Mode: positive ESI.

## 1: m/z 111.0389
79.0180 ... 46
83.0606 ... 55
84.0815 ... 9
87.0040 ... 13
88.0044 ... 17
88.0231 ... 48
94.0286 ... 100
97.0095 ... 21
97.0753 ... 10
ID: No formula scored well. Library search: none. tR 186 s.

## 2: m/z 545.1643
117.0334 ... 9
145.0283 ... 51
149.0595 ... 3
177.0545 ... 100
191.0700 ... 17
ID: Tentatively 3,5-Diferuloylquinic acid, COc1cc(C=CC(=O)OC2CC(O)(C(=O)O)CC(OC(=O)C=Cc3ccc(O)c(OC)c3)C2O)ccc1O or a related isomer (C27H28O12, [M+H]+). Likely class: Organooxygen compounds. Estimated probability 0.53. tR 186 s.
Possible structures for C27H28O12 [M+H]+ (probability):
- 22% COc1ccc(C=CC(=O)OC2CC(O)(C(=O)O)CC(O)C2OC(=O)C=Cc2ccc(O)c(OC)c2)cc1O
- 6% 4,5-Diferuloylquinic acid, COc1cc(C=CC(=O)OC2CC(O)(C(=O)O)CC(O)C2OC(=O)C=Cc2ccc(O)c(OC)c2)ccc1O
- 3% 3,5-Diferuloylquinic acid, COc1cc(C=CC(=O)OC2CC(O)(C(=O)O)CC(OC(=O)C=Cc3ccc(O)c(OC)c3)C2O)ccc1O
- 69% something else
Fragment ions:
- 117.0334 C8H5O+
- 145.0283 C9H5O2+
- 177.0545 C10H9O3+
- 191.0700 C11H11O3+

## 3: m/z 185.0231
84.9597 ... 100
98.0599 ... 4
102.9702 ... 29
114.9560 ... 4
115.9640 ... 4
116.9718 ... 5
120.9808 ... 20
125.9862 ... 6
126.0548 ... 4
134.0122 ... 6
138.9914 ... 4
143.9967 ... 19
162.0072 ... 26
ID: Likely calcium adduct ion: CaC5H9N2O3+. Estimated probability 0.93. tR 180 s.

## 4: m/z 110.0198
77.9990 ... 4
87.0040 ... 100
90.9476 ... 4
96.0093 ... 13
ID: Likely magnesium adduct ion: MgC2H4N3O+. Estimated probability 0.92. tR 181 s.

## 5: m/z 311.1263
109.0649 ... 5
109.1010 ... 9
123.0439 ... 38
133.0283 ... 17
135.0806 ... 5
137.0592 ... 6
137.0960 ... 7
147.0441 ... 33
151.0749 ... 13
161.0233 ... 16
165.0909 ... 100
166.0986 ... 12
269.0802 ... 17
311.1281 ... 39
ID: Precursor loses C3H6 to 269.0802. Formula candidates: C19H19O4+ (98% of fragment height). Under C19H19O4+: fragment formulas: 269.0802 C16H13O4+, 165.0909 C10H13O2+, 161.0233 C9H5O3+, 151.0749 C9H11O2+, 147.0441 C9H7O2+, 137.0960 C9H13O+, 137.0592 C8H9O2+, 135.0806 C9H11O+, 133.0283 C8H5O2+, 123.0439 C7H7O2+, 109.1010 C8H13+, 109.0649 C7H9O+. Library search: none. tR 194 s.

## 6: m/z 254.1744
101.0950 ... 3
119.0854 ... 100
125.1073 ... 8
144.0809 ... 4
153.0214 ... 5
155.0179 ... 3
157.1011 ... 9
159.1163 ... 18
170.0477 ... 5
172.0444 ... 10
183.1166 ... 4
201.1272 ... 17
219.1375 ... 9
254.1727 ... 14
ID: C14H24NO3+; most likely C14H20O3 as [M+NH4]+. No structure assigned. Estimated probability 0.73. tR 183 s.
Fragment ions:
- 119.0854 C9H11+
- 157.1011 C12H13+
- 159.1163 C12H15+
- 201.1272 C14H17O+
- 219.1375 C14H19O2+
- 254.1727 C14H24NO3+ precursor

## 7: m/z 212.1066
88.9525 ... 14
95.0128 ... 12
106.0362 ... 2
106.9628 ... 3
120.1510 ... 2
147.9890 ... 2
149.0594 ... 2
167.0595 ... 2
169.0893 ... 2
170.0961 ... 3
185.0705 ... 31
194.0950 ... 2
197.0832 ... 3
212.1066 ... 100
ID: Fragments with one fitting formula: 170.0961 C12H12N+. No formula scored well. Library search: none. tR 198 s.

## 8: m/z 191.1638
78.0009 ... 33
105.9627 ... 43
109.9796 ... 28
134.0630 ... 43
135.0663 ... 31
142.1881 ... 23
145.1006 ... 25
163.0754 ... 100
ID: No formula scored well. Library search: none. tR 195 s.

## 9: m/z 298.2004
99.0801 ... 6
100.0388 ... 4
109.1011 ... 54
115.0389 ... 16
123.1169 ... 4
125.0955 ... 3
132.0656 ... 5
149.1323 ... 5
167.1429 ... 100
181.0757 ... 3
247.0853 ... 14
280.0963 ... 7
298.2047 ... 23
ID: Tentative composition C16H28NO4+. Estimated probability 0.85. tR 189 s.
Fragment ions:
- 99.0801 C6H11O+
- 109.1011 C8H13+
- 115.0389 C5H7O3+
- 132.0656 C5H10NO3+
- 149.1323 C11H17+
- 167.1429 C11H19O+

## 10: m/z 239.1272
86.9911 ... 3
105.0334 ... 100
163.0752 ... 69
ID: C13H19O4+; most likely C13H18O4 as [M+H]+. No structure assigned. Likely class: Benzene and substituted derivatives. Estimated probability 0.89. tR 200 s.
Possible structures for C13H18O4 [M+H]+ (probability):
- 24% 2-(2-hydroxypropoxy)propyl benzoate, CC(O)COC(C)COC(=O)c1ccccc1
- 5% 1-(2-hydroxypropoxy)propan-2-yl benzoate, CC(O)COCC(C)OC(=O)c1ccccc1
- 3% 2-(1-hydroxypropan-2-yloxy)propyl benzoate, CC(CO)OC(C)COC(=O)c1ccccc1
- 68% something else
Fragment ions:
- 105.0334 C7H5O+
- 163.0752 C10H11O2+

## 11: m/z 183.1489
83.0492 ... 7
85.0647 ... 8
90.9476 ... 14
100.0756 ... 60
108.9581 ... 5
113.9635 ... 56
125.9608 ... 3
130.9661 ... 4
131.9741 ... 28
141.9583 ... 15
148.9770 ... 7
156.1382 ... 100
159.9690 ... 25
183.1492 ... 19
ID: C10H19N2O+; most likely C10H18N2O as [M+H]+. No structure assigned. This scan alone may not settle the call. Estimated probability 0.89. tR 164 s.
Fragment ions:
- 83.0492 C5H7O+
- 85.0647 C5H9O+
- 100.0756 C5H10NO+
- 156.1382 C9H18NO+
- 183.1492 C10H19N2O+ precursor

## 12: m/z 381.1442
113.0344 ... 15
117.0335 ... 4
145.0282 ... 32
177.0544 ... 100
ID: [M+H]+ of C21H20N2O5; probably COc1cc(C=CC(=O)NC(Cc2c[nH]c3ccccc23)C(=O)O)ccc1O or a near isomer. Estimated probability 0.83. tR 192 s.
Possible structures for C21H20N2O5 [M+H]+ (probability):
- 44% COc1cc(C=CC(=O)NC(Cc2c[nH]c3ccccc23)C(=O)O)ccc1O
- 5% COc1cc(C=CC(=O)OC(=O)C(N)Cc2c[nH]c3ccccc23)ccc1O (in silico)
- 51% something else
Fragment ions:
- 113.0344 C4H5N2O2+
- 117.0335 C8H5O+
- 145.0282 C9H5O2+
- 177.0544 C10H9O3+

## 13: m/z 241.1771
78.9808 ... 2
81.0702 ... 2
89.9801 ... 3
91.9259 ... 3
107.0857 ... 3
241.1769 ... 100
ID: Tentative composition C12H26NaO3+. tR 186 s.

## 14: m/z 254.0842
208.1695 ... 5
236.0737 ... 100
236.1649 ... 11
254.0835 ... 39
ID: Tentative composition C12H16NO3S+. Another ion of the same compound would help confirm this. Estimated probability 0.58. tR 175 s.
Fragment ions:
- 236.0737 C12H14NO2S+
- 254.0835 C12H16NO3S+ precursor

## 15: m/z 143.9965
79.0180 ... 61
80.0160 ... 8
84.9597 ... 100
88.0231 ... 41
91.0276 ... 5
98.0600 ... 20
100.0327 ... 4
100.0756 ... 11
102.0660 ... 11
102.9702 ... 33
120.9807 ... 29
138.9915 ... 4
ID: Likely calcium adduct ion: CaC3H6NO3+. Estimated probability 0.58. tR 197 s.

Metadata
Species: Homo sapiens
Mass spectrometer: Q Exactive
Study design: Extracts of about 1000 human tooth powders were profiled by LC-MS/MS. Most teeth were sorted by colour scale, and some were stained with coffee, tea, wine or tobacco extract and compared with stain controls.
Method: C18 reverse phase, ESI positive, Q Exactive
Clinical group: no disease reported
Extract: methanol-water (1:1)
Material: tooth powder
Study: phase2 1000 teeth
